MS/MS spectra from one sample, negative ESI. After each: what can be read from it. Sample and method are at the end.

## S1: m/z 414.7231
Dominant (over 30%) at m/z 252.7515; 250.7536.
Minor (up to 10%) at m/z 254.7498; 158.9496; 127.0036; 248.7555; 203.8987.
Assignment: Likely inorganic or metal-containing ion. (p = 0.80). tR 5.2 min.

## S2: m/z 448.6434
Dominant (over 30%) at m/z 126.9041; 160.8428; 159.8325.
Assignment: Likely inorganic or metal-containing ion. This scan alone may not settle the call. (p = 0.78). tR 5.3 min.

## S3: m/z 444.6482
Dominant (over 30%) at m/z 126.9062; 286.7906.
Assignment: Likely inorganic or metal-containing ion. This scan alone may not settle the call. (p = 0.78). tR 5.3 min.

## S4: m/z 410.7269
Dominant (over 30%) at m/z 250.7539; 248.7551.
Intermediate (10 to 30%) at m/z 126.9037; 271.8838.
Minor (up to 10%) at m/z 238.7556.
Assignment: Likely inorganic or metal-containing ion. (p = 0.80). tR 5.2 min.

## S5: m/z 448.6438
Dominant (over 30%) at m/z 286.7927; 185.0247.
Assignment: Likely inorganic or metal-containing ion. This scan alone may not settle the call. (p = 0.78). tR 5.3 min.

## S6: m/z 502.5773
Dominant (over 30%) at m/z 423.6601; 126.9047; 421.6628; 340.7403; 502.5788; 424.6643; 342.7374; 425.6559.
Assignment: Likely inorganic or metal-containing ion. (p = 0.80). tR 5.3 min.

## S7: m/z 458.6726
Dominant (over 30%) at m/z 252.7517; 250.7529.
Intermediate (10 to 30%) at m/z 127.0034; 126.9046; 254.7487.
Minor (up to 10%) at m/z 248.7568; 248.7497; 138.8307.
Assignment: Likely inorganic or metal-containing ion. (p = 0.80). tR 5.3 min.

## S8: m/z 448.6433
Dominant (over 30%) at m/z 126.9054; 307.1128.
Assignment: Likely inorganic or metal-containing ion. This scan alone may not settle the call. (p = 0.78). tR 5.0 min.

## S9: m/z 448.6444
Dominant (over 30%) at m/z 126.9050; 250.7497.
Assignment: Likely inorganic or metal-containing ion. This scan alone may not settle the call. (p = 0.78). tR 5.0 min.

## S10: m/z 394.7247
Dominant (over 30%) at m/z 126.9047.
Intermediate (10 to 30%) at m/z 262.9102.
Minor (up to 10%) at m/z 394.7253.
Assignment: Likely inorganic or metal-containing ion. This scan alone may not settle the call. (p = 0.78). tR 5.3 min.

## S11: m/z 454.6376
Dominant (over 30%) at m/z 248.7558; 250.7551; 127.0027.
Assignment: Likely inorganic or metal-containing ion. (p = 0.80). tR 5.3 min.

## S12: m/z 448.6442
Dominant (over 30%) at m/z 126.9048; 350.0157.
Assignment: Likely inorganic or metal-containing ion. This scan alone may not settle the call. (p = 0.78). tR 5.1 min.

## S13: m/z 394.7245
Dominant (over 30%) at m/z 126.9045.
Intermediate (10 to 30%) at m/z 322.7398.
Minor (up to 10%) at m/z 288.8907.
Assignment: Likely inorganic or metal-containing ion. This scan alone may not settle the call. (p = 0.78). tR 5.3 min.

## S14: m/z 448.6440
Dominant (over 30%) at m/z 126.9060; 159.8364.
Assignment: Likely inorganic or metal-containing ion. This scan alone may not settle the call. (p = 0.78). tR 5.2 min.

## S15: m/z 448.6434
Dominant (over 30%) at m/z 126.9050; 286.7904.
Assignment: Likely inorganic or metal-containing ion. This scan alone may not settle the call. (p = 0.78). tR 5.2 min.

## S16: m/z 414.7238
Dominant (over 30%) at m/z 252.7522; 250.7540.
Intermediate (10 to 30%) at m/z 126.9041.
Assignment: Likely inorganic or metal-containing ion. This scan alone may not settle the call. (p = 0.78). tR 5.1 min.

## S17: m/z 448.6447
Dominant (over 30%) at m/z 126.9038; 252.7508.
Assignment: Likely inorganic or metal-containing ion. This scan alone may not settle the call. (p = 0.78). tR 5.1 min.

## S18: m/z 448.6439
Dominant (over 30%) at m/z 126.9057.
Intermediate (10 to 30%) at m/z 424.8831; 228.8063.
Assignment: Likely inorganic or metal-containing ion. This scan alone may not settle the call. (p = 0.78). tR 5.1 min.

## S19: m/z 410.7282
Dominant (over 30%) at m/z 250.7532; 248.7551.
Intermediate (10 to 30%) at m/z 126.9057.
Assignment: Likely inorganic or metal-containing ion. This scan alone may not settle the call. (p = 0.78). tR 5.2 min.

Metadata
Source: Asparagopsis taxiformis
MS platform: Bruker timsTOF
Material: gametophyte thalli
Time: Winter
Sampling year: 2022
Extract: crude extract
Sample metadata: fractiontype: Crude
Study: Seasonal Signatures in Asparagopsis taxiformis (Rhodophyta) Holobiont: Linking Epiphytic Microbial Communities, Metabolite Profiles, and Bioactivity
